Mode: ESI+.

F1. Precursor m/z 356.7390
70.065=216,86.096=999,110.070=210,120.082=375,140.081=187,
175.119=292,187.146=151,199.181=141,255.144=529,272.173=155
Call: Low-mass fragments fit 140.081 C6H10N3O+, 120.082 C8H10N+, 86.096 C5H12N+, 70.065 C4H8N+. Often a marker: 120.082 (phenylalanine immonium), 86.096 (leucine or isoleucine immonium), 70.065 (proline immonium); isomers are possible. RT = 213 s

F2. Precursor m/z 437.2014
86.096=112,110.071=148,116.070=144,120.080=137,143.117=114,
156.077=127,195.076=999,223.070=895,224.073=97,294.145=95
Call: Best ion formula, uncertain: C20H29N4O7+. RT = 200 s.
Peaks:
- m/z 86.096 C5H12N+
- m/z 110.071 C5H8N3+
- m/z 116.070 C5H10NO2+
- m/z 120.080 C8H10N+
- m/z 156.077 C6H10N3O2+
- m/z 195.076 C9H11N2O3+
- m/z 294.145 C14H20N3O4+ (loss of C6H9NO3)

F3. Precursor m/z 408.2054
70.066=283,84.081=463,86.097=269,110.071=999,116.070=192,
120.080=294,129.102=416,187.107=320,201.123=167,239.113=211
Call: Low-mass fragments fit 116.070 C5H10NO2+, 110.071 C5H8N3+, 86.097 C5H12N+, 84.081 C5H10N+. Often a marker: 110.071 (histidine immonium), 86.097 (leucine or isoleucine immonium), 84.081 (lysine or pipecolate immonium); isomers are possible. RT = 205 s

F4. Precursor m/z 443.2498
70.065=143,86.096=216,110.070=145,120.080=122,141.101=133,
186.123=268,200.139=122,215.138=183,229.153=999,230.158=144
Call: Low-mass fragments fit 120.080 C8H10N+, 86.096 C5H12N+, 70.065 C4H8N+. Often a marker: 86.096 (leucine or isoleucine immonium); isomers are possible. RT = 212 s

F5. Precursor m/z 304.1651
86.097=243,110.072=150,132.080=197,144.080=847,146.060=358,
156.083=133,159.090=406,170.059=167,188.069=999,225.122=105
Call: The ion is C16H22N3O3+. This scan alone may not settle the call. RT = 207 s

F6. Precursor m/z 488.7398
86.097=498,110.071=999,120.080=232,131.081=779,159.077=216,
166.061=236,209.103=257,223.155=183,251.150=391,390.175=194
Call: Low-mass fragments fit 159.077 C6H11N2O3+, 131.081 C5H11N2O2+, 120.080 C8H10N+, 110.071 C5H8N3+, 86.097 C5H12N+. Often a marker: 120.080 (phenylalanine immonium), 110.071 (histidine immonium), 86.097 (leucine or isoleucine immonium); isomers are possible. RT = 221 s

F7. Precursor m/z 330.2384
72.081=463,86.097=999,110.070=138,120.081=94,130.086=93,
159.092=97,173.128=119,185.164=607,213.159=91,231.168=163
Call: Ion C16H32N3O4+, likely [M+H]+ of C16H31N3O4; structure open. RT = 210 s.
Peaks:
- m/z 72.081 C4H10N+
- m/z 86.097 C5H12N+
- m/z 120.081 C8H10N+
- m/z 130.086 C6H12NO2+
- m/z 159.092 C10H11N2+ (loss of C6H21NO4)
- m/z 173.128 C8H17N2O2+ (loss of C8H15NO2)
- m/z 185.164 C10H21N2O+ (loss of C6H11NO3)
- m/z 213.159 C11H21N2O2+ (loss of C5H11NO2)
Chance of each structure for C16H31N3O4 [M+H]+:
- Leu-Val-Val, CC(C)CC(N)C(=O)NC(C(=O)NC(C(=O)O)C(C)C)C(C)C (0.11)
- Ile-Val-Val, CCC(C)C(N)C(=O)NC(C(=O)NC(C(=O)O)C(C)C)C(C)C (0.05)
- Val-Ile-Val, CCC(C)C(NC(=O)C(N)C(C)C)C(=O)NC(C(=O)O)C(C)C (0.05)
- Val-Leu-Val, CC(C)CC(NC(=O)C(N)C(C)C)C(=O)NC(C(=O)O)C(C)C (0.03)
- other (0.76)

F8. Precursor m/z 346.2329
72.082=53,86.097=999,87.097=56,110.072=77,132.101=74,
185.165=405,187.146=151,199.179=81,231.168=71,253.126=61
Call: Tentatively Thr-Ile-Leu, CCC(C)C(NC(=O)C(N)C(C)O)C(=O)NC(CC(C)C)C(=O)O or a related isomer (C16H31N3O5, [M+H]+). RT = 220 s.
Peaks:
- m/z 86.097 C5H12N+
- m/z 110.072 C5H8N3+
- m/z 132.101 C6H14NO2+
- m/z 185.165 C10H21N2O+ (loss of C6H11NO4)

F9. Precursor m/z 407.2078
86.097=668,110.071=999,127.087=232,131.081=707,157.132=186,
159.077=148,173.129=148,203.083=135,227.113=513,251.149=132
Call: Low-mass fragments fit 173.129 C8H17N2O2+, 131.081 C5H11N2O2+, 127.087 C6H11N2O+, 110.071 C5H8N3+, 86.097 C5H12N+. Often a marker: 110.071 (histidine immonium), 86.097 (leucine or isoleucine immonium); isomers are possible. RT = 213 s

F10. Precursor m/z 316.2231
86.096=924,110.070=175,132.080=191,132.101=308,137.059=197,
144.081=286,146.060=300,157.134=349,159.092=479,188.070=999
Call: Ion C15H30N3O4+, likely [M+H]+ of C15H29N3O4; structure open. RT = 221 s.
Peaks:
- m/z 86.096 C5H12N+
- m/z 132.080 C9H10N+ (loss of C6H20N2O4)
- m/z 132.101 C6H14NO2+ (loss of C9H16N2O2)
- m/z 137.059 C8H9O2+ (loss of C7H21N3O2)
- m/z 144.081 C10H10N+ (loss of C5H20N2O4)
- m/z 146.060 C9H8NO+ (loss of C6H22N2O3)
- m/z 157.134 C8H17N2O+ (loss of C7H13NO3)
- m/z 159.092 C10H11N2+ (loss of C5H19NO4)
Chance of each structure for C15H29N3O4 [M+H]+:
- Leu-Ala-Leu, CC(C)CC(N)C(=O)NC(C)C(=O)NC(CC(C)C)C(=O)O (0.13)
- Leu-Ala-Ile, CCC(C)C(NC(=O)C(C)NC(=O)C(N)CC(C)C)C(=O)O (0.04)
- Ile-Ala-Leu, CCC(C)C(N)C(=O)NC(C)C(=O)NC(CC(C)C)C(=O)O (0.04)
- Ile-Ala-Ile, CCC(C)C(N)C(=O)NC(C)C(=O)NC(C(=O)O)C(C)CC (0.03)
- other (0.76)

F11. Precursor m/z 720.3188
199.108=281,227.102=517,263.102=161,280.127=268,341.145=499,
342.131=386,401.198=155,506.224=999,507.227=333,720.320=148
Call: Unassigned. RT = 214 s

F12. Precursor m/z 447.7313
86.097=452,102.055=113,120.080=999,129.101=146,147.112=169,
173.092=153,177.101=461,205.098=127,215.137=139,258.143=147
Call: Low-mass fragments fit 173.092 C7H13N2O3+, 147.112 C6H15N2O2+, 120.080 C8H10N+, 102.055 C4H8NO2+, 86.097 C5H12N+. Often a marker: 120.080 (phenylalanine immonium), 86.097 (leucine or isoleucine immonium); isomers are possible. RT = 210 s

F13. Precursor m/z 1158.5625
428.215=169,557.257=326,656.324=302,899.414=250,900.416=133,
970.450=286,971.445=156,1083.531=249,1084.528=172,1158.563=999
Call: Mass differences fit C2H5NO2 to 1083.531. RT = 223 s

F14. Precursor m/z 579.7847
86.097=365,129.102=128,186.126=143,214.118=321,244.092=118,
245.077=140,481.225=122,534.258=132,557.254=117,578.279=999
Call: Low-mass fragments fit 86.097 C5H12N+. Often a marker: 86.097 (leucine or isoleucine immonium); isomers are possible. RT = 223 s

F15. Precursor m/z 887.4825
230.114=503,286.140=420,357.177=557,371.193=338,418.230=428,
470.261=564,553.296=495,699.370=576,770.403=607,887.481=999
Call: Best ion formula, uncertain: C38H67N10O14+. RT = 223 s

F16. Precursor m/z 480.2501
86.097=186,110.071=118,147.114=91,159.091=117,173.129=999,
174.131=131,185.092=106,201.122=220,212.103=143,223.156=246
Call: Low-mass fragments fit 173.129 C8H17N2O2+, 159.091 C10H11N2+, 110.071 C5H8N3+, 86.097 C5H12N+. Often a marker: 86.097 (leucine or isoleucine immonium); isomers are possible. RT = 207 s

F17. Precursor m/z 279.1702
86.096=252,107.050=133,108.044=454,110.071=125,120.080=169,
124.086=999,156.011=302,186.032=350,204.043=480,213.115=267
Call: Best ion formula, uncertain: C15H23N2O3+. Some main peaks are unassigned, so the spectrum may be mixed. RT = 215 s

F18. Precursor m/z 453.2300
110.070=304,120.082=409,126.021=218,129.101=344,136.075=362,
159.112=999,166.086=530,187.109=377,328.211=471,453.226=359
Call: Low-mass fragments fit 120.082 C8H10N+. Often a marker: 120.082 (phenylalanine immonium); isomers are possible. RT = 215 s

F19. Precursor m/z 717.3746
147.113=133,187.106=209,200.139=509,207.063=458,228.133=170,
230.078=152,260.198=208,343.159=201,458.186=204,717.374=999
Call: Ion C30H53N8O12+, likely [M+H]+ of C30H52N8O12; structure open. This scan alone may not settle the call. RT = 196 s.
Peaks:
- m/z 147.113 C6H15N2O2+
- m/z 200.139 C9H18N3O2+
- m/z 207.063 C7H7N6O2+
- m/z 260.198 C12H26N3O3+
- m/z 343.159 C13H27O10+
- m/z 717.374 precursor

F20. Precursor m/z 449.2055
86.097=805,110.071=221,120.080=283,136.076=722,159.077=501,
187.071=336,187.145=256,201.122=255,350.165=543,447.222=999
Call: Ion C18H33N4O7S+, likely [M+H]+ of C18H32N4O7S; structure open. This scan alone may not settle the call. RT = 205 s.
Peaks:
- m/z 86.097 C5H12N+
- m/z 110.071 C5H8N3+
- m/z 120.080 C8H10N+
- m/z 136.076 C8H10NO+
- m/z 159.077 C6H11N2O3+
- m/z 187.071 C7H11N2O4+
- m/z 187.145 C9H19N2O2+

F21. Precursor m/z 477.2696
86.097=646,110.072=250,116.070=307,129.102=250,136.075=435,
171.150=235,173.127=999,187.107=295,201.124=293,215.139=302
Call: Ion C24H37N4O6+, likely [M+H]+ of C24H36N4O6; structure open. This scan alone may not settle the call. RT = 211 s.
Peaks:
- m/z 86.097 C5H12N+
- m/z 110.072 C5H8N3+
- m/z 116.070 C5H10NO2+
- m/z 129.102 C6H13N2O+
- m/z 136.075 C8H10NO+
- m/z 171.150 C9H19N2O+
- m/z 187.107 C8H15N2O3+
- m/z 201.124 C9H17N2O3+
- m/z 215.139 C10H19N2O3+
Chance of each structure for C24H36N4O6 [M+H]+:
- CC(C)C(N)C(=O)NC(C(=O)NC(Cc1ccc(O)cc1)C(=O)N1CCCC1C(=O)O)C(C)C (in silico) (0.17)
- other (0.83)

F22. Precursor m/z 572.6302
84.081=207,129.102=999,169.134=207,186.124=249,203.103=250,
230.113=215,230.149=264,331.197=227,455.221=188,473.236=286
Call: Low-mass fragments fit 169.134 C9H17N2O+, 84.081 C5H10N+. Often a marker: 84.081 (lysine or pipecolate immonium); isomers are possible. RT = 192 s

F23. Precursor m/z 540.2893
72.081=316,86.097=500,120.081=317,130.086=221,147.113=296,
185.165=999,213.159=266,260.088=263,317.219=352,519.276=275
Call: Low-mass fragments fit 120.081 C8H10N+, 86.097 C5H12N+, 72.081 C4H10N+. Often a marker: 120.081 (phenylalanine immonium); isomers are possible. RT = 219 s

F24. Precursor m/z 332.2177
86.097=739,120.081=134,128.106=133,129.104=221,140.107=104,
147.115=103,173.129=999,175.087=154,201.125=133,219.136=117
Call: Ion C15H30N3O5+, likely [M+H]+ of C15H29N3O5; structure open. RT = 220 s.
Peaks:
- m/z 86.097 C5H12N+
- m/z 120.081 C8H10N+
- m/z 140.107 C8H14NO+ (loss of C7H16N2O4)
- m/z 173.129 C8H17N2O2+ (loss of C7H13NO3)
- m/z 175.087 C10H11N2O+ (loss of C5H19NO4)
- m/z 219.136 C12H17N3O+•
Chance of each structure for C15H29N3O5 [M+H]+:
- Ser-Ile-Ile, CCC(C)C(NC(=O)C(NC(=O)C(N)CO)C(C)CC)C(=O)O (0.15)
- Ser-Leu-Leu, CC(C)CC(NC(=O)C(CC(C)C)NC(=O)C(N)CO)C(=O)O (0.10)
- Leu-Ser-Leu, CC(C)CC(N)C(=O)NC(CO)C(=O)NC(CC(C)C)C(=O)O (0.09)
- Ser-Ile-Leu, CCC(C)C(NC(=O)C(N)CO)C(=O)NC(CC(C)C)C(=O)O (0.08)
- Ser-Leu-Ile, CCC(C)C(NC(=O)C(CC(C)C)NC(=O)C(N)CO)C(=O)O (0.07)
- other (0.51)

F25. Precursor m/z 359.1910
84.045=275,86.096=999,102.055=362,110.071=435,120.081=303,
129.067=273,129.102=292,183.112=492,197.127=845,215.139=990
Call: Ion C15H27N4O6+, likely [M+H]+ of C15H26N4O6; structure open. This scan alone may not settle the call. RT = 197 s.
Peaks:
- m/z 84.045 C4H6NO+
- m/z 86.096 C5H12N+
- m/z 102.055 C4H8NO2+
- m/z 110.071 C5H8N3+
- m/z 120.081 C8H10N+
- m/z 129.067 C5H9N2O2+
- m/z 129.102 C6H13N2O+
- m/z 183.112 C9H15N2O2+ (loss of C6H12N2O4)
- m/z 215.139 C10H19N2O3+ (loss of C5H8N2O3)

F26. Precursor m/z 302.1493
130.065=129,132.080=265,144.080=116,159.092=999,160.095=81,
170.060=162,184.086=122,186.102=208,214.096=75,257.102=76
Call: [M+H]+ of C16H19N3O3; probably trp-pro, NC(Cc1c[nH]c2ccccc12)C(=O)N1CCCC1C(=O)O or a near isomer. Likely class: Carboxylic acids and derivatives. RT = 211 s.
Peaks:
- m/z 130.065 C9H8N+ (loss of C7H12N2O3)
- m/z 132.080 C9H10N+ (loss of C7H10N2O3)
- m/z 144.080 C10H10N+ (loss of C6H10N2O3)
- m/z 159.092 C10H11N2+ (loss of C6H9NO3)
- m/z 170.060 C11H8NO+ (loss of C5H12N2O2)
- m/z 186.102 C11H12N3+ (loss of C5H8O3)
- m/z 214.096 C12H12N3O+ (loss of C4H8O2)
Chance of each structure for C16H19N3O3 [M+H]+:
- trp-pro, NC(Cc1c[nH]c2ccccc12)C(=O)N1CCCC1C(=O)O (0.81)
- other (0.19)

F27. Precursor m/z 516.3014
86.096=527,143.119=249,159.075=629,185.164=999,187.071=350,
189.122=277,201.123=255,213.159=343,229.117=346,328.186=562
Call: Best ion formula, uncertain: C23H42N5O8+. This scan alone may not settle the call. RT = 212 s.
Peaks:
- m/z 86.096 C5H12N+
- m/z 185.164 C10H21N2O+
- m/z 187.071 C7H11N2O4+
- m/z 201.123 C9H17N2O3+
- m/z 213.159 C11H21N2O2+
- m/z 229.117 C10H17N2O4+
- m/z 328.186 C15H26N3O5+ (loss of C8H16N2O3)

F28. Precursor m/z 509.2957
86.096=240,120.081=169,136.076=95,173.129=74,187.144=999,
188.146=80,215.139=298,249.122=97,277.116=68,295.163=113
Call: Ion C25H41N4O7+, likely [M+H]+ of C25H40N4O7; structure open. RT = 221 s.
Peaks:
- m/z 86.096 C5H12N+
- m/z 120.081 C8H10N+
- m/z 136.076 C8H10NO+
- m/z 173.129 C8H17N2O2+
- m/z 187.144 C9H19N2O2+
- m/z 215.139 C10H19N2O3+

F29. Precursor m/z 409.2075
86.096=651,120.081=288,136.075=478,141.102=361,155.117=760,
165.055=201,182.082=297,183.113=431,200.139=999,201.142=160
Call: Tentatively Asn-Leu-Tyr, CC(C)CC(NC(=O)C(N)CC(N)=O)C(=O)NC(Cc1ccc(O)cc1)C(=O)O or a related isomer (C19H28N4O6, [M+H]+). RT = 202 s.
Peaks:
- m/z 86.096 C5H12N+
- m/z 120.081 C8H10N+
- m/z 136.075 C8H10NO+
- m/z 141.102 C7H13N2O+
- m/z 155.117 C8H15N2O+
- m/z 165.055 C9H9O3+
- m/z 182.082 C9H12NO3+
- m/z 183.113 C9H15N2O2+
- m/z 200.139 C9H18N3O2+
Chance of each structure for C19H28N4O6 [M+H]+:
- Asn-Leu-Tyr, CC(C)CC(NC(=O)C(N)CC(N)=O)C(=O)NC(Cc1ccc(O)cc1)C(=O)O (0.42)
- Asn-Ile-Tyr, CCC(C)C(NC(=O)C(N)CC(N)=O)C(=O)NC(Cc1ccc(O)cc1)C(=O)O (0.10)
- other (0.48)

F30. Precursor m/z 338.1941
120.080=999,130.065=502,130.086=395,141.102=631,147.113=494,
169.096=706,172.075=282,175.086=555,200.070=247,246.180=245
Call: Low-mass fragments fit 147.113 C6H15N2O2+, 130.065 C9H8N+, 120.080 C8H10N+. Often a marker: 130.065 (indole methylene), 120.080 (phenylalanine immonium); isomers are possible. RT = 202 s

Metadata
Sample origin: Acinonyx jubatus
Acquired on: maXis
Sample: health: healthy; material: feces; method: C18 positive ESI maXis
Dataset: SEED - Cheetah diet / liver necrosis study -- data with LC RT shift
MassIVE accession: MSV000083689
